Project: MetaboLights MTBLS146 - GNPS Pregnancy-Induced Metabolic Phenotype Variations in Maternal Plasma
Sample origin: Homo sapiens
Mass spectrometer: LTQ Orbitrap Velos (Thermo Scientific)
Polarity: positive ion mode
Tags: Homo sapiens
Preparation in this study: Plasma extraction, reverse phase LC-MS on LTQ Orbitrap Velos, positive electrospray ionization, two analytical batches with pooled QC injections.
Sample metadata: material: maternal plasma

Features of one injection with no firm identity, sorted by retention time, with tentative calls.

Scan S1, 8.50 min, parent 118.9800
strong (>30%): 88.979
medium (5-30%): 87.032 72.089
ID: Reads as inorganic or metal-containing ion. A better scan would help confirm this. Estimated probability 0.78.

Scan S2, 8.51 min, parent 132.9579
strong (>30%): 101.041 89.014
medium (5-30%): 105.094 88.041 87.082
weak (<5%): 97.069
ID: Reads as inorganic or metal-containing ion. A better scan would help confirm this. Estimated probability 0.63.

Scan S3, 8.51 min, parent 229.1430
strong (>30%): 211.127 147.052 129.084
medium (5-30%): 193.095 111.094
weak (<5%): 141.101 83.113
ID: Tentative composition C12H21O4+. A better scan would help confirm this. Some main peaks are unassigned, so the spectrum may be mixed.

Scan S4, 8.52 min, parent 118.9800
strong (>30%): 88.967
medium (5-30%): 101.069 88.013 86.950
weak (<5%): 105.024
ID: Reads as inorganic or metal-containing ion. A better scan would help confirm this. Estimated probability 0.78.

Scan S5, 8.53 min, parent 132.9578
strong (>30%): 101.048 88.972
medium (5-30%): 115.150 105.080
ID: Reads as inorganic or metal-containing ion. A better scan would help confirm this. Estimated probability 0.67.

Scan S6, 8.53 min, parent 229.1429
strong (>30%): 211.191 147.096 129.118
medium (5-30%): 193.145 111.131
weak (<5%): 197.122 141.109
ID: The ion is C12H21O4+. A better scan would help confirm this. Some main peaks are unassigned, so the spectrum may be mixed.

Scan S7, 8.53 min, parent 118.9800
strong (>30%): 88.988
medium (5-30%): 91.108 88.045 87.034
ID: Reads as inorganic or metal-containing ion. A better scan would help confirm this. Estimated probability 0.78.

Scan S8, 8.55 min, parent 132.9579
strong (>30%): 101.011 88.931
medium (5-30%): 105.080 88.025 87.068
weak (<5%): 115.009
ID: Reads as inorganic or metal-containing ion. A better scan would help confirm this. Estimated probability 0.64.

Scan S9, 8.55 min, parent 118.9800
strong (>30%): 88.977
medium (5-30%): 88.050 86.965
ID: Reads as inorganic or metal-containing ion. Estimated probability 0.65.

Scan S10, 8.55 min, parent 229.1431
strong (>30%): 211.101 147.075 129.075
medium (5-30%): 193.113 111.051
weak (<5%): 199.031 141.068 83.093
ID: Tentative composition C12H21O4+. A better scan would help confirm this. Some main peaks are unassigned, so the spectrum may be mixed.

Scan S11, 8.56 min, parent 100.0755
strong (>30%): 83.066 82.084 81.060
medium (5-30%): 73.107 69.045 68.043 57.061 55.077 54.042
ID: Tentative composition C5H10NO+. Some main peaks are unassigned, so the spectrum may be mixed.

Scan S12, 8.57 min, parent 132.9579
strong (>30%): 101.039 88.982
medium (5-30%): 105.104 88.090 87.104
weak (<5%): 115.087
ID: Reads as inorganic or metal-containing ion. A better scan would help confirm this. Estimated probability 0.65.

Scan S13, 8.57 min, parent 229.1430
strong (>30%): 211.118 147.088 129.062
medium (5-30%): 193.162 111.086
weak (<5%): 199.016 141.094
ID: Tentative composition C12H21O4+. A better scan would help confirm this. Some main peaks are unassigned, so the spectrum may be mixed.

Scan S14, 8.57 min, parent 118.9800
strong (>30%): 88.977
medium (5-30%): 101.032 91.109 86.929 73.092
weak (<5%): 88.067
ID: Reads as inorganic or metal-containing ion. Estimated probability 0.80.

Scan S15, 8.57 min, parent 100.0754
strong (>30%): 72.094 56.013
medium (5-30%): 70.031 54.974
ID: Tentative composition C5H10NO+. Estimated probability 0.76.
Peaks: 56.013 = C2H2NO+

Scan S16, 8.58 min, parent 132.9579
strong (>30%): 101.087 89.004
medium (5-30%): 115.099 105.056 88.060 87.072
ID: Reads as inorganic or metal-containing ion. A better scan would help confirm this. Estimated probability 0.66.

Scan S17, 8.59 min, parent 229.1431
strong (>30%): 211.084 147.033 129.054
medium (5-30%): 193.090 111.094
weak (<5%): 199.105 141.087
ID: Tentative composition C12H21O4+. A better scan would help confirm this. Some main peaks are unassigned, so the spectrum may be mixed.

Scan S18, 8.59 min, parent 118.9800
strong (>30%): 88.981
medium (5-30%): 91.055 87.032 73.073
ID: Reads as inorganic or metal-containing ion. A better scan would help confirm this. Estimated probability 0.78.

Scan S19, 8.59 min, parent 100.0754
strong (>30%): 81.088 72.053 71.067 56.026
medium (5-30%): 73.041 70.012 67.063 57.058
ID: Tentative composition C5H10NO+. Some main peaks are unassigned, so the spectrum may be mixed.

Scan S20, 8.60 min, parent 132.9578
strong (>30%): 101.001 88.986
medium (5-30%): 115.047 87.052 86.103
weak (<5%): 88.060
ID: Reads as inorganic or metal-containing ion. A better scan would help confirm this. Estimated probability 0.68.

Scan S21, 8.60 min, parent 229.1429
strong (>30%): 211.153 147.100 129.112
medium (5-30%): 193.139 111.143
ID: The ion is C12H21O4+. A better scan would help confirm this. Some main peaks are unassigned, so the spectrum may be mixed.

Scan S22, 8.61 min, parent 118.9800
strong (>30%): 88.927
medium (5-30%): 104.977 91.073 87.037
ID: Reads as inorganic or metal-containing ion. Estimated probability 0.80.

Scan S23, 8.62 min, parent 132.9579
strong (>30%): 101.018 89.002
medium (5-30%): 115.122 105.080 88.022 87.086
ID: Reads as inorganic or metal-containing ion. A better scan would help confirm this. Estimated probability 0.59.

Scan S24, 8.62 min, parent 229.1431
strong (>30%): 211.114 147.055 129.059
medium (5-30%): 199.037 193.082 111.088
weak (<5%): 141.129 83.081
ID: The ion is C12H21O4+. A better scan would help confirm this. Some main peaks are unassigned, so the spectrum may be mixed.

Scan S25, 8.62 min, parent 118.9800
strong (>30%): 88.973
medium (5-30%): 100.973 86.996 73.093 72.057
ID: Reads as inorganic or metal-containing ion. A better scan would help confirm this. Estimated probability 0.78.
